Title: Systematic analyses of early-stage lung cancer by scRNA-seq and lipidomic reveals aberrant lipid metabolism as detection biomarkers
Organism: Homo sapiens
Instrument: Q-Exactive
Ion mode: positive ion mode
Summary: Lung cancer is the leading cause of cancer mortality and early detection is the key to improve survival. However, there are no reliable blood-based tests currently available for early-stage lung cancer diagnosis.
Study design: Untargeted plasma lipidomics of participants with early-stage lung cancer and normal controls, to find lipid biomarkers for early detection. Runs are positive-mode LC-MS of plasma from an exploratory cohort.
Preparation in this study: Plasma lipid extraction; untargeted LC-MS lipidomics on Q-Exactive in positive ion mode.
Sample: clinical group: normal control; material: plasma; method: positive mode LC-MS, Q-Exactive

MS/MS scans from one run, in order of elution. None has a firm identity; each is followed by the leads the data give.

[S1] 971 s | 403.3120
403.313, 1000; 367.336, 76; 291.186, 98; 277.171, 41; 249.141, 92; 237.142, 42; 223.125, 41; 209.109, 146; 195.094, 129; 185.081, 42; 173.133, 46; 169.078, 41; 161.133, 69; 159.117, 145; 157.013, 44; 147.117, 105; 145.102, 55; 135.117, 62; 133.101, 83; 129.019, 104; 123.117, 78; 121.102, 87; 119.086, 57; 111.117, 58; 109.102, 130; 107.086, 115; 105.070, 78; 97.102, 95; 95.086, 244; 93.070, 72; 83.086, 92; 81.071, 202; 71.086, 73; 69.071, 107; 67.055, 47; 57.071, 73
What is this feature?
Losses from the precursor: HCl to 367.336. By mass alone: 173.133 C13H17+, 145.102 C11H13+, 135.117 C10H15+, 123.117 C9H15+, 121.102 C9H13+, 119.086 C9H11+, 111.117 C8H15+, 109.102 C8H13+, 107.086 C8H11+, 105.070 C8H9+, 97.102 C7H13+, 95.086 C7H11+, 93.070 C7H9+, 83.086 C6H11+, 81.071 C6H9+, 71.086 C5H11+, 69.071 C5H9+, 67.055 C5H7+, 57.071 C4H9+. Ranked ion formulas (unconfirmed): C28H39N2+, score 0.11.

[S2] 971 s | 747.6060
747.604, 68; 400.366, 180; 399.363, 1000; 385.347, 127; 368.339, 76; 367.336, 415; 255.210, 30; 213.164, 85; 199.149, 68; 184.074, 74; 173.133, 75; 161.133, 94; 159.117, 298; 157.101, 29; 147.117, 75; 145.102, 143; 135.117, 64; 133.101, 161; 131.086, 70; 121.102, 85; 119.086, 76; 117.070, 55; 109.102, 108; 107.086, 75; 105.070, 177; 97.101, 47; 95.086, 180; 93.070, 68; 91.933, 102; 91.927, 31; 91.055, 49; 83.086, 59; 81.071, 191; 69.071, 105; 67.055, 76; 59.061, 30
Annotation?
By mass alone: 145.102 C11H13+, 135.117 C10H15+, 131.086 C10H11+, 121.102 C9H13+, 119.086 C9H11+, 117.070 C9H9+, 109.102 C8H13+, 107.086 C8H11+, 105.070 C8H9+, 95.086 C7H11+, 93.070 C7H9+, 83.086 C6H11+, 81.071 C6H9+, 69.071 C5H9+, 67.055 C5H7+.

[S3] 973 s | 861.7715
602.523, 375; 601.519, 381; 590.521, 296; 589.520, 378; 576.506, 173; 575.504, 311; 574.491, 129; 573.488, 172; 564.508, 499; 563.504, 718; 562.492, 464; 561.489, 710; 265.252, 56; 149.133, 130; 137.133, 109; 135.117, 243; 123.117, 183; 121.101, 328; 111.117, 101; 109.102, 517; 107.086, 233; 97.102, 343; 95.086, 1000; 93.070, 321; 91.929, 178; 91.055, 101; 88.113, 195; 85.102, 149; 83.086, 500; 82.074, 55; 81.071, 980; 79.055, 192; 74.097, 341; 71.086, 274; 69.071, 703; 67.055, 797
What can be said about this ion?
Best ion formula, uncertain: C53H101N2O6+. Another ion of the same compound would help confirm this.
Peaks: 590.521 = C37H68NO4+; 265.252 = C18H33O+; 149.133 = C11H17+; 137.133 = C10H17+; 135.117 = C10H15+; 123.117 = C9H15+; 121.101 = C9H13+; 111.117 = C8H15+; 109.102 = C8H13+; 107.086 = C8H11+; 97.102 = C7H13+; 95.086 = C7H11+; 93.070 = C7H9+; 91.055 = C7H7+; 88.113 = C5H14N+; 85.102 = C6H13+; 83.086 = C6H11+; 81.071 = C6H9+; 79.055 = C6H7+; 74.097 = C4H12N+; 71.086 = C5H11+; 69.071 = C5H9+; 67.055 = C5H7+

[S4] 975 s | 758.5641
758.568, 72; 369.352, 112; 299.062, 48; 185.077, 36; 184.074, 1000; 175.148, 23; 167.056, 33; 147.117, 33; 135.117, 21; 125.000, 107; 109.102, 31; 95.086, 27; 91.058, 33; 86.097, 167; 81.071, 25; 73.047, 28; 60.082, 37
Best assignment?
Probably PC 34:2, C42H80NO8P, as [M+H]+. A better scan would help confirm this.
Peaks: 758.568 = precursor; 369.352 = C27H45+; 125.000 = C2H6O4P+; 86.097 = C5H12N+

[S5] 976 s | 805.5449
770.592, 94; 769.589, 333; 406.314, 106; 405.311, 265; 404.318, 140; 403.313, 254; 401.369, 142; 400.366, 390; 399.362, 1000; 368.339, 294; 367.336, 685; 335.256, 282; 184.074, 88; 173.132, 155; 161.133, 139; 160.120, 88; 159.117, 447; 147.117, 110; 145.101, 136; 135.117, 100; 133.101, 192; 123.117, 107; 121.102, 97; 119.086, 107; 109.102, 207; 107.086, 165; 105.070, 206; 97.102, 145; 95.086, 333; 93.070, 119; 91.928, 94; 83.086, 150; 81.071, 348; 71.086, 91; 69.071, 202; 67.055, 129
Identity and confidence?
By mass alone: 161.133 C12H17+, 135.117 C10H15+, 123.117 C9H15+, 121.102 C9H13+, 119.086 C9H11+, 109.102 C8H13+, 107.086 C8H11+, 105.070 C8H9+, 97.102 C7H13+, 95.086 C7H11+, 93.070 C7H9+, 83.086 C6H11+, 81.071 C6H9+, 71.086 C5H11+, 69.071 C5H9+, 67.055 C5H7+.

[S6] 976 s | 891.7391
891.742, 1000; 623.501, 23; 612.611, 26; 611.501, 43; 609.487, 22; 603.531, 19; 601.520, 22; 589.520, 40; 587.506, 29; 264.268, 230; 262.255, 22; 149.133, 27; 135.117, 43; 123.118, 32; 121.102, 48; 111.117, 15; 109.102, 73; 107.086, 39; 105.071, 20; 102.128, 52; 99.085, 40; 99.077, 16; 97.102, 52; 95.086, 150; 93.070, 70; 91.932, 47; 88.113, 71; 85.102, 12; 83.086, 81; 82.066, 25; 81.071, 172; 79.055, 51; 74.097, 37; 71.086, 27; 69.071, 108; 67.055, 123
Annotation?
Best ion formula, uncertain: C56H100NaO6+.
Peaks: 891.742 = precursor; 623.501 = C39H68NaO4+; 611.501 = C38H68NaO4+; 603.531 = C37H72NaO4+; 149.133 = C11H17+; 135.117 = C10H15+; 123.118 = C9H15+; 121.102 = C9H13+; 111.117 = C8H15+; 109.102 = C8H13+; 107.086 = C8H11+; 105.071 = C8H9+; 97.102 = C7H13+; 95.086 = C7H11+; 93.070 = C7H9+; 85.102 = C6H13+; 83.086 = C6H11+; 81.071 = C6H9+; 79.055 = C6H7+; 71.086 = C5H11+; 69.071 = C5H9+; 67.055 = C5H7+

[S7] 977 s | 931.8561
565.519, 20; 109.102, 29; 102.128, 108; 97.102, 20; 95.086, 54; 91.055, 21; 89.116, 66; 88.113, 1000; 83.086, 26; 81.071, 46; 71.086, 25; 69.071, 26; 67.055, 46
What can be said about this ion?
Best ion formula, uncertain: C59H112NO6+. What was isolated is the M+1 isotope of that ion.

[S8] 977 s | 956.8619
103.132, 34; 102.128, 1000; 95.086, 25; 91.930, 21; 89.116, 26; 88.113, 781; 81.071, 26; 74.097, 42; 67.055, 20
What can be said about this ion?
Best ion formula, uncertain: C61H114NO6+. A better scan would help confirm this.

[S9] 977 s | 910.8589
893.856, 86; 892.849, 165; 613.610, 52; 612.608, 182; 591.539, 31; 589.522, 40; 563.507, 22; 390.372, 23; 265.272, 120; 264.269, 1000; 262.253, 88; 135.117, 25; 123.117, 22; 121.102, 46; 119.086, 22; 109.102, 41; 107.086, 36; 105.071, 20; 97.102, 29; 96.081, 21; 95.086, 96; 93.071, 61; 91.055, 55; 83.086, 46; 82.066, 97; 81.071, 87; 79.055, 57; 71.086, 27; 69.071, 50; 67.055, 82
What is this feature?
Best ion formula, uncertain: C60H112NO4+.
Peaks: 892.849 = C60H110NO3+ (H2O lost); 612.608 = C42H78NO+; 264.269 = C18H34N+; 262.253 = C18H32N+; 121.102 = C9H13+; 109.102 = C8H13+; 95.086 = C7H11+; 93.071 = C7H9+; 91.055 = C7H7+; 83.086 = C6H11+; 82.066 = C5H8N+; 81.071 = C6H9+; 79.055 = C6H7+; 69.071 = C5H9+; 67.055 = C5H7+

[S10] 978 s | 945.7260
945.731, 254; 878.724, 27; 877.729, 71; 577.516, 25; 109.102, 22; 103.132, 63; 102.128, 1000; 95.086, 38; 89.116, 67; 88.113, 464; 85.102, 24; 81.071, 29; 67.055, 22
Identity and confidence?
Best ion formula, uncertain: C59H102KO6+. Another ion of the same compound would help confirm this. Much of the strong signal is not assigned to this ion.

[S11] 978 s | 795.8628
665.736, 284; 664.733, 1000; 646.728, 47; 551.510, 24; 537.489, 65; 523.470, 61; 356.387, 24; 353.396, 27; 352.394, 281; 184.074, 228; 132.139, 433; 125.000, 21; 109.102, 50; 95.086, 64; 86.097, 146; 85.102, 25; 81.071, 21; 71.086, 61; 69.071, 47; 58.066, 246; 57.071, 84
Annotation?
By mass alone: 132.139 C7H18NO+, 109.102 C8H13+, 95.086 C7H11+, 86.097 C5H12N+, 71.086 C5H11+, 58.066 C3H8N+, 57.071 C4H9+.

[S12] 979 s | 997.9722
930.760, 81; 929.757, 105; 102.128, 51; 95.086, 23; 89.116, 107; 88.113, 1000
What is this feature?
By mass alone: 102.128 C6H16N+, 88.113 C5H14N+.

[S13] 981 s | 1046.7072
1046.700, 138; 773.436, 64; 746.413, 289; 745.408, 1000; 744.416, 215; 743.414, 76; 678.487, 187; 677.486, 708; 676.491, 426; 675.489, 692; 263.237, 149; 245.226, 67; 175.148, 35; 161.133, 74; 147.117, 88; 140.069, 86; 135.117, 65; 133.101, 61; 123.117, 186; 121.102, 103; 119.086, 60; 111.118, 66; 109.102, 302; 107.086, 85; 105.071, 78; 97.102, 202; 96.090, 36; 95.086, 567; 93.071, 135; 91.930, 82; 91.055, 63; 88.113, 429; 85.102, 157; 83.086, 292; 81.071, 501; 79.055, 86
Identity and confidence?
By mass alone: 135.117 C10H15+, 123.117 C9H15+, 121.102 C9H13+, 119.086 C9H11+, 111.118 C8H15+, 109.102 C8H13+, 107.086 C8H11+, 105.071 C8H9+, 97.102 C7H13+, 95.086 C7H11+, 93.071 C7H9+, 91.055 C7H7+, 88.113 C5H14N+, 85.102 C6H13+, 83.086 C6H11+, 81.071 C6H9+, 79.055 C6H7+.

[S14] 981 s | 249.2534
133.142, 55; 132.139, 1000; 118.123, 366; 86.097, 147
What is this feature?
By mass alone: 132.139 C7H18NO+, 118.123 C6H16NO+.

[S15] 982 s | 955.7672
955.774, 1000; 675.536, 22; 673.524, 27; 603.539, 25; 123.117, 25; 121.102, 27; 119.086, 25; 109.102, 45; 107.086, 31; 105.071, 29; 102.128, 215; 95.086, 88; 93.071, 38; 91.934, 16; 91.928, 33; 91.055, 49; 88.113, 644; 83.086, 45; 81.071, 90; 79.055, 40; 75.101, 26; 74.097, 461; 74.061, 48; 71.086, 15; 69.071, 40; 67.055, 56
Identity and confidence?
Best ion formula, uncertain: C61H104NaO6+. Much of the strong signal is not assigned to this ion.

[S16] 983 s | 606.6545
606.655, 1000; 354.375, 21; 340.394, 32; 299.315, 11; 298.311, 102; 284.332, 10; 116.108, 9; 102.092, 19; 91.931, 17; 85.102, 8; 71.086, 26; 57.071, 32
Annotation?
Ion C41H84NO+, likely [M+H]+ of C41H83NO; structure open.
Peaks: 606.655 = precursor; 354.375 = C23H48NO+; 340.394 = C23H50N+; 298.311 = C19H40NO+; 284.332 = C19H42N+; 116.108 = C6H14NO+; 102.092 = C5H12NO+; 85.102 = C6H13+; 71.086 = C5H11+; 57.071 = C4H9+
Possible structures for C41H83NO [M+H]+ (probability): 19% CCCCCCCCCCCCCCCCCCCCCCN(C)C(=O)CCCCCCCCCCCCCCCCC (in silico); 81% other
